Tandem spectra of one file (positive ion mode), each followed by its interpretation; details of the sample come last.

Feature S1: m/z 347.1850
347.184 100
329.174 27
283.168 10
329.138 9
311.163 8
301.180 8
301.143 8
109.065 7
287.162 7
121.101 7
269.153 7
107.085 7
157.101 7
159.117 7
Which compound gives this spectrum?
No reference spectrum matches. Formula: undetermined. Low-mass fragments fit 159.117 C12H15+, 157.101 C12H13+, 121.101 C9H13+, 109.065 C7H9O+, 107.085 C8H11+. It comes off at 6.5 min.

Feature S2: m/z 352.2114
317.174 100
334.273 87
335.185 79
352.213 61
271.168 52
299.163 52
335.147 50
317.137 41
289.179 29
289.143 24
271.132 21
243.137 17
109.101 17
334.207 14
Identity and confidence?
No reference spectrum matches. Formula: undetermined. Low-mass fragments fit 109.101 C8H13+. It comes off at 7.2 min.

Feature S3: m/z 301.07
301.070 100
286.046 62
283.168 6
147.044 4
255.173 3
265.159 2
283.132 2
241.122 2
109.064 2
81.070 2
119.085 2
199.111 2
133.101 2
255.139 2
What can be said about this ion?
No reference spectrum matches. Formula: undetermined. It comes off at 7.3 min.

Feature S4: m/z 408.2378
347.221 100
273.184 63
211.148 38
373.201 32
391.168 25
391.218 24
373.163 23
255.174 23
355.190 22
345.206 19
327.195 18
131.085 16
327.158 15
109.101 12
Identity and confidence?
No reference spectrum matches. Formula: undetermined. Low-mass fragments fit 131.085 C10H11+, 109.101 C8H13+. It comes off at 7.3 min.

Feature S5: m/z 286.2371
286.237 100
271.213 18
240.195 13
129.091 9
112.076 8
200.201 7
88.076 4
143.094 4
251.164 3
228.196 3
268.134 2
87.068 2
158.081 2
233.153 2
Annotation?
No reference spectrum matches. Formula: undetermined. Low-mass fragments fit 158.081 C7H12NO3+, 129.091 C7H13O2+, 112.076 C6H10NO+, 88.076 C4H10NO+. It comes off at 7.7 min.

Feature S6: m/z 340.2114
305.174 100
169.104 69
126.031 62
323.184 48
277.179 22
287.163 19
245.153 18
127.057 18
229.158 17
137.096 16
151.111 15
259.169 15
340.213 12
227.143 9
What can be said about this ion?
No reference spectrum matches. Formula: undetermined. Low-mass fragments fit 151.111 C10H15O+, 137.096 C9H13O+. It comes off at 8.4 min.

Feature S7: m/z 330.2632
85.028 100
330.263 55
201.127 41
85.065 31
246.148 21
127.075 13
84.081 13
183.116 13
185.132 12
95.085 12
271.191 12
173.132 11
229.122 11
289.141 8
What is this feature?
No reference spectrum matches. Formula: undetermined. Low-mass fragments fit 127.075 C7H11O2+, 95.085 C7H11+, 85.065 C5H9O+, 85.028 C4H5O2+, 84.081 C5H10N+. It comes off at 8.5 min.

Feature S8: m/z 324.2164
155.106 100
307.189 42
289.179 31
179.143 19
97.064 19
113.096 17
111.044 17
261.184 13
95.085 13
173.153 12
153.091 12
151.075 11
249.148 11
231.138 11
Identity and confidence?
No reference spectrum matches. Formula: undetermined. Low-mass fragments fit 173.153 C10H21O2+, 155.106 C9H15O2+, 153.091 C9H13O2+, 113.096 C7H13O+, 111.044 C6H7O2+, 97.064 C6H9O+, 95.085 C7H11+. It comes off at 9.0 min.

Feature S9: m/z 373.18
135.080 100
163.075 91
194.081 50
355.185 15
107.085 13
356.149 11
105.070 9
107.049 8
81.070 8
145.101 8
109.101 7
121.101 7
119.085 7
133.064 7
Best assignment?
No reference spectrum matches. Formula: undetermined. Low-mass fragments fit 145.101 C11H13+, 135.080 C9H11O+, 121.101 C9H13+, 119.085 C9H11+, 109.101 C8H13+, 107.085 C8H11+, 107.049 C7H7O+, 105.070 C8H9+, 81.070 C6H9+. It comes off at 9.1 min.

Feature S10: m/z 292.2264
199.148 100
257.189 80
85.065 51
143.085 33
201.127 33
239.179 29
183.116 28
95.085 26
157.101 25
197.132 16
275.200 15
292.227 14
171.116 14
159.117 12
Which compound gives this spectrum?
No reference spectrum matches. Formula: undetermined. Low-mass fragments fit 159.117 C12H15+, 95.085 C7H11+, 85.065 C5H9O+. It comes off at 9.3 min.

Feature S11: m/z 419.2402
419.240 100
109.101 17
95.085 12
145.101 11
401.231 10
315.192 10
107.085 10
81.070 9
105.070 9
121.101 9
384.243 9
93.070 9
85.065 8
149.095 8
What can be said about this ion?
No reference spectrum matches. Formula: undetermined. Low-mass fragments fit 149.095 C10H13O+, 145.101 C11H13+, 121.101 C9H13+, 109.101 C8H13+, 107.085 C8H11+, 105.070 C8H9+, 95.085 C7H11+, 93.070 C7H9+, 85.065 C5H9O+, 81.070 C6H9+. It comes off at 9.3 min.

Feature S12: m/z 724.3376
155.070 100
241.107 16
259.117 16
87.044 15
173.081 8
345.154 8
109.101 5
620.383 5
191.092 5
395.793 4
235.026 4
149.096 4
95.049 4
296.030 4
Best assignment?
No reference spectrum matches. Formula: undetermined. Low-mass fragments fit 173.081 C8H13O4+, 155.070 C8H11O3+, 109.101 C8H13+, 87.044 C4H7O2+. It comes off at 9.3 min.

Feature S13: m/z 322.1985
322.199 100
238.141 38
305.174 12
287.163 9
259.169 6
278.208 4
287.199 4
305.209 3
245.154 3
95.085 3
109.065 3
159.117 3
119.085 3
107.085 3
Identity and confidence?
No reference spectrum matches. Formula: undetermined. Low-mass fragments fit 119.085 C9H11+, 109.065 C7H9O+, 107.085 C8H11+, 95.085 C7H11+. It comes off at 9.4 min.

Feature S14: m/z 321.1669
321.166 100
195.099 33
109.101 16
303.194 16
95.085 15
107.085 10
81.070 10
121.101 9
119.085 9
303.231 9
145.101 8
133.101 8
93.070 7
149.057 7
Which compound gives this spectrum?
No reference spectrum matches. Formula: undetermined. Low-mass fragments fit 145.101 C11H13+, 133.101 C10H13+, 121.101 C9H13+, 119.085 C9H11+, 109.101 C8H13+, 107.085 C8H11+, 95.085 C7H11+, 93.070 C7H9+, 81.070 C6H9+. It comes off at 9.7 min.

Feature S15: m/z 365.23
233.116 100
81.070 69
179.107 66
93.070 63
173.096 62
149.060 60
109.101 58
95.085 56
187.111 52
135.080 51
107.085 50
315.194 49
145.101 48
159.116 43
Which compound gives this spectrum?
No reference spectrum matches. Formula: undetermined. Low-mass fragments fit 159.116 C12H15+, 145.101 C11H13+, 135.080 C9H11O+, 109.101 C8H13+, 107.085 C8H11+, 95.085 C7H11+, 93.070 C7H9+, 81.070 C6H9+. It comes off at 10.1 min.

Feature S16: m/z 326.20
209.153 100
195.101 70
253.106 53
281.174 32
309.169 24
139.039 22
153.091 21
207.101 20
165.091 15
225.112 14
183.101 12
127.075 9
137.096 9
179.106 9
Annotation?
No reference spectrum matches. Formula: undetermined. Low-mass fragments fit 137.096 C9H13O+. It comes off at 10.2 min.

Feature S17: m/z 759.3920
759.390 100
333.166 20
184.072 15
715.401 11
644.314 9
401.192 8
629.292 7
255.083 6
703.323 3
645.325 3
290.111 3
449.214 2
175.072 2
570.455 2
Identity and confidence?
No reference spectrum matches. Formula: undetermined. It comes off at 10.3 min.

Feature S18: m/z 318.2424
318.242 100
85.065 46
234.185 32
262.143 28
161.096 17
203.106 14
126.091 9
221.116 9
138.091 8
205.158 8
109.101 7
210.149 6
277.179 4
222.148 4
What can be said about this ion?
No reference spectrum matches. Formula: undetermined. Low-mass fragments fit 138.091 C8H12NO+, 126.091 C7H12NO+, 109.101 C8H13+, 85.065 C5H9O+. It comes off at 10.4 min.

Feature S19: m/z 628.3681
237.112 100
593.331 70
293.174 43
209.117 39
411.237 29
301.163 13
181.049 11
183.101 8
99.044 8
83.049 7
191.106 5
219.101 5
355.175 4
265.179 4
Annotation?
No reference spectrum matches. Formula: undetermined. Low-mass fragments fit 99.044 C5H7O2+, 83.049 C5H7O+. It comes off at 10.4 min.

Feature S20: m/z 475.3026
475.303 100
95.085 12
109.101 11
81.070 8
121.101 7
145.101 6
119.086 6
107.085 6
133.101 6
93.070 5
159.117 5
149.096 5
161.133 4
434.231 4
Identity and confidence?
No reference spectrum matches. Formula: undetermined. Low-mass fragments fit 161.133 C12H17+, 159.117 C12H15+, 149.096 C10H13O+, 145.101 C11H13+, 133.101 C10H13+, 121.101 C9H13+, 119.086 C9H11+, 109.101 C8H13+, 107.085 C8H11+, 95.085 C7H11+, 93.070 C7H9+, 81.070 C6H9+. It comes off at 10.5 min.

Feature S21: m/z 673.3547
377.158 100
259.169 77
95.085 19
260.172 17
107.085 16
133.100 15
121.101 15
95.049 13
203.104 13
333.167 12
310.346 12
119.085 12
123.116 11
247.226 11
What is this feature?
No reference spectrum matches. Formula: undetermined. Low-mass fragments fit 121.101 C9H13+, 119.085 C9H11+, 107.085 C8H11+, 95.085 C7H11+, 95.049 C6H7O+. It comes off at 10.7 min.

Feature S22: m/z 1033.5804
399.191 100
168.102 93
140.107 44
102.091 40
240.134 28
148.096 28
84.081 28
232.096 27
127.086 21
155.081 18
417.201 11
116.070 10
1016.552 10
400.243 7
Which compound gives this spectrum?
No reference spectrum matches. Formula: undetermined. Low-mass fragments fit 155.081 C7H11N2O2+, 148.096 C6H14NO3+, 140.107 C8H14NO+, 127.086 C6H11N2O+, 116.070 C5H10NO2+, 102.091 C5H12NO+, 84.081 C5H10N+. Possible markers: 84.081 (lysine or pipecolate immonium). It comes off at 10.7 min.

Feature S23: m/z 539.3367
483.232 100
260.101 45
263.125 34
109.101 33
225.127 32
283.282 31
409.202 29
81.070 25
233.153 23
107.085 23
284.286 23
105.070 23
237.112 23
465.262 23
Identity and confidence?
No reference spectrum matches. Formula: undetermined. Low-mass fragments fit 109.101 C8H13+, 107.085 C8H11+, 105.070 C8H9+, 81.070 C6H9+. It comes off at 10.7 min.

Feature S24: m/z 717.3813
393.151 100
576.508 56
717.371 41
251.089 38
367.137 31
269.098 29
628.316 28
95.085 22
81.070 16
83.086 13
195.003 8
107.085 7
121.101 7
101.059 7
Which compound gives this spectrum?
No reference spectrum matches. Formula: undetermined. Low-mass fragments fit 121.101 C9H13+, 107.085 C8H11+, 101.059 C5H9O2+, 95.085 C7H11+, 83.086 C6H11+, 81.070 C6H9+. It comes off at 10.8 min.

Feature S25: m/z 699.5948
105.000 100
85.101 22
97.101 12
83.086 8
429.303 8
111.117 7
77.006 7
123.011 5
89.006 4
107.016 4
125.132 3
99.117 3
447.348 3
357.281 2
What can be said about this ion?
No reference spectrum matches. Formula: undetermined. Low-mass fragments fit 111.117 C8H15+, 97.101 C7H13+, 85.101 C6H13+, 83.086 C6H11+. It comes off at 11.2 min.

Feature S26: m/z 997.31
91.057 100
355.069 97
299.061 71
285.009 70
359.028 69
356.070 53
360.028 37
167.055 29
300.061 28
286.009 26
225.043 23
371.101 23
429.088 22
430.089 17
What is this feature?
Likely siloxane background ion. Estimated probability 0.95. It comes off at 11.2 min.

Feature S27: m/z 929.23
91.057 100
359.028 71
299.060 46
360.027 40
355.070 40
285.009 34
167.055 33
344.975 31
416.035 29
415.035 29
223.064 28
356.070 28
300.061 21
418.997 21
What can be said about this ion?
Likely siloxane background ion. Estimated probability 0.95. It comes off at 12.0 min.

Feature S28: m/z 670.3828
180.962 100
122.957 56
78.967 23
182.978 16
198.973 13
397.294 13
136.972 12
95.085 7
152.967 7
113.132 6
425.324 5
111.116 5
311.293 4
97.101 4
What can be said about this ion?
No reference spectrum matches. Formula: undetermined. Low-mass fragments fit 113.132 C8H17+, 95.085 C7H11+. It comes off at 12.2 min.

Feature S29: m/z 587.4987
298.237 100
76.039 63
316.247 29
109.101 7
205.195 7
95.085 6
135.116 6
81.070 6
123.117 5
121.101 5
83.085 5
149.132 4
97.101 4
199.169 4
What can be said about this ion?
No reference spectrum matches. Formula: undetermined. Low-mass fragments fit 135.116 C10H15+, 123.117 C9H15+, 121.101 C9H13+, 109.101 C8H13+, 95.085 C7H11+, 81.070 C6H9+, 76.039 C2H6NO2+. It comes off at 12.5 min.

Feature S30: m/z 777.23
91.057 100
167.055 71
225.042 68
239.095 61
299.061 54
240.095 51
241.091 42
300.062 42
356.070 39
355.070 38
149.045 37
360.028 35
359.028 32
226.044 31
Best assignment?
Likely siloxane background ion. Estimated probability 0.95. It comes off at 12.8 min.

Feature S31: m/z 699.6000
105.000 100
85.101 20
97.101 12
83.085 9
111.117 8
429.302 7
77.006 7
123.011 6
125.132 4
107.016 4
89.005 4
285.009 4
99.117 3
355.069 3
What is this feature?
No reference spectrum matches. Formula: undetermined. Low-mass fragments fit 111.117 C8H15+, 97.101 C7H13+, 85.101 C6H13+, 83.085 C6H11+. It comes off at 13.0 min.
